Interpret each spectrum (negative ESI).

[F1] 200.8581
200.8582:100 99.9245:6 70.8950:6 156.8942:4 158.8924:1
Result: Reads as inorganic or metal-containing ion. Confidence 0.80. RT 19.2 min. CE 21.5.

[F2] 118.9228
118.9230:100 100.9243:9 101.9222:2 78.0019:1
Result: Reads as inorganic or metal-containing ion. This scan alone may not settle the call. Confidence 0.78. The spectrum may be mixed. RT 19.2 min. CE 21.5.

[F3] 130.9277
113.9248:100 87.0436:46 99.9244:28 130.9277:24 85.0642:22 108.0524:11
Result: Reads as inorganic or metal-containing ion. Confidence 0.80. RT 19.2 min. CE 21.5.

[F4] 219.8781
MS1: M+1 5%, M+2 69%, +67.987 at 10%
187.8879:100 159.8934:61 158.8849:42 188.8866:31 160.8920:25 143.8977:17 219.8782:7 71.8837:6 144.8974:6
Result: Reads as inorganic or metal-containing ion. Confidence 0.80. RT 19.2 min. CE 21.5.

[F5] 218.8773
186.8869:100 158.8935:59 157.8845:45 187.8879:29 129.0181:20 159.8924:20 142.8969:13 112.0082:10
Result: Reads as inorganic or metal-containing ion. Confidence 0.80. The spectrum may be mixed. RT 19.2 min. CE 21.5.

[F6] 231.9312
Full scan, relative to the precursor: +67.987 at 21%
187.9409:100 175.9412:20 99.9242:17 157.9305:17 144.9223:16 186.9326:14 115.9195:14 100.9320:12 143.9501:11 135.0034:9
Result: Reads as inorganic or metal-containing ion. Confidence 0.80. RT 19.2 min. CE 21.5.

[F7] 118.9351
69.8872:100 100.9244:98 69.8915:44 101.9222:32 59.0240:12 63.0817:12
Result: Reads as inorganic or metal-containing ion. Confidence 0.80. The spectrum may be mixed. RT 19.2 min. CE 21.5.

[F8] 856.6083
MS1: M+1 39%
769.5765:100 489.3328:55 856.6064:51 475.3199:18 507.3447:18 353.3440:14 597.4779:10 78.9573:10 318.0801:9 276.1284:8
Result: Ion formula C47H87NO10P-; adduct and structure open. RT 19.2 min. CE 21.5.

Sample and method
Species: Solanum lycopersicum
Acquired on: Thermo Q Exactive Plus Orbitrap
Extract: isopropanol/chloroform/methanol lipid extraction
Treatment: hypoxia (48 h waterlogging)
Material: roots
Method: C30 reversed phase, negative mode
Strain: Moneymaker
Project: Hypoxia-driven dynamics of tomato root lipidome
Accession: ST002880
